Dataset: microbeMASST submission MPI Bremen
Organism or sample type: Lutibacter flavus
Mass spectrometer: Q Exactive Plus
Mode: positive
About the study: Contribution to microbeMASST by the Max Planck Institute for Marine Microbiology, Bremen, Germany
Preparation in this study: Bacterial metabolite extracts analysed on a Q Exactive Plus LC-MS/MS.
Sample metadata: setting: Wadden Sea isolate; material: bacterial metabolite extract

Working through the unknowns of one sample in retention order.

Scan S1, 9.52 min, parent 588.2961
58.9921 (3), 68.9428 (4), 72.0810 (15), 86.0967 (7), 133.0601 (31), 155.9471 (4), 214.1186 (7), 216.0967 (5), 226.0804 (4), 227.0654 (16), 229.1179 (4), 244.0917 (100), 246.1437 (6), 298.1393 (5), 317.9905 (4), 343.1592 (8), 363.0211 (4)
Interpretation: Small ions: 86.0967 C5H12N+, 72.0810 C4H10N+. No confident formula. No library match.

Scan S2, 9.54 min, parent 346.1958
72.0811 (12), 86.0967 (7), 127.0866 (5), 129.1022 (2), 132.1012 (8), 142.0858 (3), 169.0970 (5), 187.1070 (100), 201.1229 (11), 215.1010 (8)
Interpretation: Tentatively Asp-Val-Leu, CC(C)CC(NC(=O)C(NC(=O)C(N)CC(=O)O)C(C)C)C(=O)O or a related isomer (C15H27N3O6, [M+H]+). Class: Polypeptides.
Candidates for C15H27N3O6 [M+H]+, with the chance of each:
  Asp-Val-Leu, CC(C)CC(NC(=O)C(NC(=O)C(N)CC(=O)O)C(C)C)C(=O)O 0.29
  Asp-Val-Ile, CCC(C)C(NC(=O)C(NC(=O)C(N)CC(=O)O)C(C)C)C(=O)O 0.12
  not listed 0.59
Peak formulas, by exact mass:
  201.1229 C9H17N2O3+
  187.1070 C8H15N2O3+
  169.0970 C8H13N2O2+
  132.1012 C6H14NO2+
  127.0866 C6H11N2O+
  86.0967 C5H12N+
  72.0811 C4H10N+

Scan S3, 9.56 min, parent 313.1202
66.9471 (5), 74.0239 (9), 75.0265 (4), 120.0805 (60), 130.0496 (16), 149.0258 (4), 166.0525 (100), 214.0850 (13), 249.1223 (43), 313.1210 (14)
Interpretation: Tentatively CS(=O)CCC(NC(=O)C(N)Cc1ccccc1)C(=O)O or a related isomer (C14H20N2O4S, [M+H]+). Class: Carboxylic acids and derivatives.
Candidates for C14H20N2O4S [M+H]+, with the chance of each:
  CS(=O)CCC(NC(=O)C(N)Cc1ccccc1)C(=O)O 0.67
  not listed 0.33
Peak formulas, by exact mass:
  313.1210 C14H21N2O4S+ (precursor)
  249.1223 C13H17N2O3+ loss of CH4OS
  214.0850 C13H12NO2+ loss of CH9NO2S
  166.0525 C5H12NO3S+
  130.0496 C5H8NO3+
  120.0805 C8H10N+
  74.0239 C2H4NO2+

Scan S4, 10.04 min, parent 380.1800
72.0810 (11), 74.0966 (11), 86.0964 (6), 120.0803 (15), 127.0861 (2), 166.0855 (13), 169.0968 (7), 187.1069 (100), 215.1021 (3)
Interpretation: Tentatively Asp-Val-Phe, CC(C)C(NC(=O)C(N)CC(=O)O)C(=O)NC(Cc1ccccc1)C(=O)O or a related isomer (C18H25N3O6, [M+H]+). Class: Polypeptides.
Candidates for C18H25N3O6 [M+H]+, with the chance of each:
  Asp-Val-Phe, CC(C)C(NC(=O)C(N)CC(=O)O)C(=O)NC(Cc1ccccc1)C(=O)O 0.70
  not listed 0.30
Peak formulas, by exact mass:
  187.1069 C8H15N2O3+
  169.0968 C8H13N2O2+
  166.0855 C9H12NO2+
  120.0803 C8H10N+
  86.0964 C5H12N+
  74.0966 C4H12N+
  72.0810 C4H10N+

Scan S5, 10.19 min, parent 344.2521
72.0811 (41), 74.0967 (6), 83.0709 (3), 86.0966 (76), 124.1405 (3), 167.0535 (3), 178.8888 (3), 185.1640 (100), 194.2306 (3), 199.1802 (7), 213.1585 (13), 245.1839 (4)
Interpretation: Tentatively Val-Leu-Ile, CCC(C)C(NC(=O)C(CC(C)C)NC(=O)C(N)C(C)C)C(=O)O or a related isomer (C17H33N3O4, [M+H]+). Class: Polypeptides.
Candidates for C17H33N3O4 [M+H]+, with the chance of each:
  Val-Ile-Ile, CCC(C)C(NC(=O)C(NC(=O)C(N)C(C)C)C(C)CC)C(=O)O 0.06
  Val-Ile-Leu, CCC(C)C(NC(=O)C(N)C(C)C)C(=O)NC(CC(C)C)C(=O)O 0.04
  Val-Leu-Ile, CCC(C)C(NC(=O)C(CC(C)C)NC(=O)C(N)C(C)C)C(=O)O 0.03
  not listed 0.87
Peak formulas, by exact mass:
  213.1585 C11H21N2O2+
  199.1802 C11H23N2O+
  185.1640 C10H21N2O+
  86.0966 C5H12N+
  74.0967 C4H12N+
  72.0811 C4H10N+

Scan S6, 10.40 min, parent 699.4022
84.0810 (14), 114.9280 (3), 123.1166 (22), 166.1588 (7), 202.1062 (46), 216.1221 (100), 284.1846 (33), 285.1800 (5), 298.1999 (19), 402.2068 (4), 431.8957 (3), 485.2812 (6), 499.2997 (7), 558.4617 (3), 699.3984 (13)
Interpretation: Small ions: 166.1588 C11H20N+, 123.1166 C9H15+, 84.0810 C5H10N+. No confident formula. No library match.

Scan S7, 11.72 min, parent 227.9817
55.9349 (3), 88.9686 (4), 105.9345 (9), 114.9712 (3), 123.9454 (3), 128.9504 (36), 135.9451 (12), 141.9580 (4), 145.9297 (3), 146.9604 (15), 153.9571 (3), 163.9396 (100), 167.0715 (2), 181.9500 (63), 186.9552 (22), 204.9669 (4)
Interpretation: Reads as inorganic or metal-containing ion.

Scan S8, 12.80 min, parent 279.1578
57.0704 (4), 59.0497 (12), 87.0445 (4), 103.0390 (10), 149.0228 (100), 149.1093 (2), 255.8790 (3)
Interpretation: Tentatively Dibutyl phthalate, CCCCOC(=O)c1ccccc1C(=O)OCCCC or a related isomer (C16H22O4, [M+H]+). Class: Benzene and substituted derivatives.
Candidates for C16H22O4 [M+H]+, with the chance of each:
  Dibutyl phthalate, CCCCOC(=O)c1ccccc1C(=O)OCCCC 0.53
  Diisobutyl phthalate, CC(C)COC(=O)c1ccccc1C(=O)OCC(C)C 0.16
  MEHP, CCCCC(CC)COC(=O)c1ccccc1C(=O)O 0.03
  not listed 0.28
Peak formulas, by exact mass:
  149.0228 C8H5O3+
  103.0390 C4H7O3+
  87.0445 C4H7O2+
  59.0497 C3H7O+
  57.0704 C4H9+
